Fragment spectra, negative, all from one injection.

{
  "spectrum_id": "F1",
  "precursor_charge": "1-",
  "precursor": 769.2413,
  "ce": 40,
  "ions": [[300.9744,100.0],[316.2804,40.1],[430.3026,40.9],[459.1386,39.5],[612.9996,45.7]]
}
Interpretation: Ion formula probably C31H45O22-. Another ion of the same compound would help confirm this. Much of the strong signal is not assigned to this ion. RT = 4.9 min

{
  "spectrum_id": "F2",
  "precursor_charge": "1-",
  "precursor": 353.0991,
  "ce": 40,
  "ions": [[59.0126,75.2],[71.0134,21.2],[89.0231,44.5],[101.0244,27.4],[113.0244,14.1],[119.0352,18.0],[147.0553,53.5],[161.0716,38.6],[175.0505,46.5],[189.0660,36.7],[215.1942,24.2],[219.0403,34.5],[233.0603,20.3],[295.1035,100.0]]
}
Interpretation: Not annotated. The spectrum may be mixed. RT = 4.9 min

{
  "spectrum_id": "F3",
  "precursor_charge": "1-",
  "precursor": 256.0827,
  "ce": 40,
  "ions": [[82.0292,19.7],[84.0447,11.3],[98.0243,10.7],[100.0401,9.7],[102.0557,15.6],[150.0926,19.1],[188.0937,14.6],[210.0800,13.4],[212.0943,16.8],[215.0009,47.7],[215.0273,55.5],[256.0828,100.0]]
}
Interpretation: Unknown. RT = 4.9 min

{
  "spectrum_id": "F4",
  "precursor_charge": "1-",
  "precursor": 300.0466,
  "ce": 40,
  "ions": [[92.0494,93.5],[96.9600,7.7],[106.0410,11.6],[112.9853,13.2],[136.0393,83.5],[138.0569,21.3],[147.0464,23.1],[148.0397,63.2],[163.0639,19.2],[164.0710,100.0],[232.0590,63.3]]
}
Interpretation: Candidate ion formulas, none certain: C10H10N3O8-, score 0.18. The spectrum may be mixed. RT = 4.9 min

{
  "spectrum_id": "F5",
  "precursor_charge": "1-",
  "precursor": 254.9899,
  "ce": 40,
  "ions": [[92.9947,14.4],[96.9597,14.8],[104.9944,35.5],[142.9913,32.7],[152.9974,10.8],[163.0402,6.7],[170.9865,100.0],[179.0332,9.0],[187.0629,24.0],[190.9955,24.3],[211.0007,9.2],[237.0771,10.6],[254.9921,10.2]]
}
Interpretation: Ion formula probably C6H2F7O3-. RT = 4.9 min.
Fragment ions: 152.9974 C2H2F5O2-; 142.9913 C4F5-; 104.9944 C4F3-; 92.9947 C3F3-

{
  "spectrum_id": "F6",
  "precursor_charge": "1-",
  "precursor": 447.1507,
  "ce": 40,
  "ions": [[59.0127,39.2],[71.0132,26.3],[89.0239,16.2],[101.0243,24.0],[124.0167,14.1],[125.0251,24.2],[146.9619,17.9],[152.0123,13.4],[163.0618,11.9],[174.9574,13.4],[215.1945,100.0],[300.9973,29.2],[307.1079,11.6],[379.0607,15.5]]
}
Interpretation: Likely formula C19H28O12 ([M-H]-, ion C19H27O12-). RT = 4.9 min

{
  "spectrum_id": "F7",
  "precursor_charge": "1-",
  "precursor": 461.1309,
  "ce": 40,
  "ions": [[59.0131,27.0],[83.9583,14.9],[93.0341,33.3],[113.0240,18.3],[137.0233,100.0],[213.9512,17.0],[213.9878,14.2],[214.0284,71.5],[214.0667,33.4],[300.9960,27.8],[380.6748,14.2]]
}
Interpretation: Ion formula C19H25O13-; adduct and structure open. RT = 5.0 min

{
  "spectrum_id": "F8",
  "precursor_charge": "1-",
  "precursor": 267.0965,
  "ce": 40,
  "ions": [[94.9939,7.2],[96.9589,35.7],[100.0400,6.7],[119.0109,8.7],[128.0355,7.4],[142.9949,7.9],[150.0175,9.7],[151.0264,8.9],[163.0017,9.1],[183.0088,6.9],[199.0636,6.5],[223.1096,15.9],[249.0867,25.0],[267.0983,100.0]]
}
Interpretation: No confident match or formula. The spectrum may be mixed. RT = 5.0 min

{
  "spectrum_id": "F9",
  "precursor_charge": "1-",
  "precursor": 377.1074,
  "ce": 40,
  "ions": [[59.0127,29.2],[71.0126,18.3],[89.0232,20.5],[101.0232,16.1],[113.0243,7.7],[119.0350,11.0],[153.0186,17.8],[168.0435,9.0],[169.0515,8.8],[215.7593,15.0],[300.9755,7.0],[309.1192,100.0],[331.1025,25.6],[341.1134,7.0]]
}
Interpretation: Ion formula C15H21O11-; adduct and structure open. This scan alone may not settle the call. RT = 5.0 min.
Fragment ions: 331.1025 C14H19O9- (loss of CH2O2); 153.0186 C7H5O4-; 119.0350 C4H7O4-; 113.0243 C5H5O3-; 101.0232 C4H5O3-; 89.0232 C3H5O3-; 71.0126 C3H3O2-; 59.0127 C2H3O2-

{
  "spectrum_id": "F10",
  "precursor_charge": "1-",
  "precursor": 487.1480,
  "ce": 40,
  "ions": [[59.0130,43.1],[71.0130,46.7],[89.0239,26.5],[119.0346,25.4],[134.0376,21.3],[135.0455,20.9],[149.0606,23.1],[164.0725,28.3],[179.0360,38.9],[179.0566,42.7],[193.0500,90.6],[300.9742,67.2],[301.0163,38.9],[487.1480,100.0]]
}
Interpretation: No confident match or formula. RT = 5.0 min

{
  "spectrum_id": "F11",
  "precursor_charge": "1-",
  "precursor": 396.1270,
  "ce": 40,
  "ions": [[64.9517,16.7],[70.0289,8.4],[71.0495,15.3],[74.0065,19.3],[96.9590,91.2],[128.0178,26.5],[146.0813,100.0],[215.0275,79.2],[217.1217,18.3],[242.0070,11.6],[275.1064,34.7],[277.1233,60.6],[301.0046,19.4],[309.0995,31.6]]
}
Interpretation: Not annotated. RT = 5.0 min

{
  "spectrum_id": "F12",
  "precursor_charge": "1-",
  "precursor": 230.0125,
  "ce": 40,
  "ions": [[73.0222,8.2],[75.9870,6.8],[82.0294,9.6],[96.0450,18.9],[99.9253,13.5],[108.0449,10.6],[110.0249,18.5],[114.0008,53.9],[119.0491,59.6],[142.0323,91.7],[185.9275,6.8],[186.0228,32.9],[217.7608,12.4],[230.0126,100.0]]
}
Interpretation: [M-H]- of C8H9NO5S; best candidate, uncertain: O=C(O)C1CSC2(C(=O)O)CCC(=O)N12. Class: Carboxylic acids and derivatives. RT = 5.0 min.
Fragment ions: 230.0126 precursor; 186.0228 C7H8NO3S- (loss of CO2); 142.0323 C6H8NOS- (loss of C2O4); 119.0491 C8H7O-; 114.0008 C4H4NOS-; 110.0249 C5H4NO2-; 108.0449 C6H6NO-; 96.0450 C5H6NO-; 82.0294 C4H4NO-
Possible structures for C8H9NO5S [M-H]- (probability): O=C(O)C1CSC2(C(=O)O)CCC(=O)N12 (50%); not listed (50%)

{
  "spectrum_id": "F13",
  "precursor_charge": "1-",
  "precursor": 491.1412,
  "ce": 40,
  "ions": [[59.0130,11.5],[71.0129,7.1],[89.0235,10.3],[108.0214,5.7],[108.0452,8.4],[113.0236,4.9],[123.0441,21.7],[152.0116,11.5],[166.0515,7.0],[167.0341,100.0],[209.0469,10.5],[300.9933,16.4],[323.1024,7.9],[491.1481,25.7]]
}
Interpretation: Ion formula C20H27O14-; adduct and structure open. This scan alone may not settle the call. RT = 5.1 min.
Fragment ions: 167.0341 C8H7O4-; 123.0441 C7H7O2-; 113.0236 C5H5O3-; 89.0235 C3H5O3-; 71.0129 C3H3O2-; 59.0130 C2H3O2-

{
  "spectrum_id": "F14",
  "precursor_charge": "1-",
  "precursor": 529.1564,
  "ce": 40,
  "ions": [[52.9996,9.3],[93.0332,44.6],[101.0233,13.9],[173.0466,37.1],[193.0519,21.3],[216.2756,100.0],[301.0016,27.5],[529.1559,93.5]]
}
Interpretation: Ion formula probably C23H29O14-. This scan alone may not settle the call. RT = 5.1 min

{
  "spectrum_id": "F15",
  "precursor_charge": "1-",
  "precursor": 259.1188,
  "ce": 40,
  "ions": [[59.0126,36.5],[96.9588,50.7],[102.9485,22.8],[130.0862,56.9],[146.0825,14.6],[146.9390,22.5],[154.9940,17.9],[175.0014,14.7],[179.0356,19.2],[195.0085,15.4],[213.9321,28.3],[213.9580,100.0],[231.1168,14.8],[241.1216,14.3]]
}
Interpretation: No annotation. The spectrum may be mixed. RT = 5.1 min

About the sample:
Source: Triticum aestivum
Acquired on: Thermo Q Exactive HF-X Orbitrap
Material: grain
Method: negative polarity, C18
Extract: 80% methanol
Strain: Zhoumai 22
Sample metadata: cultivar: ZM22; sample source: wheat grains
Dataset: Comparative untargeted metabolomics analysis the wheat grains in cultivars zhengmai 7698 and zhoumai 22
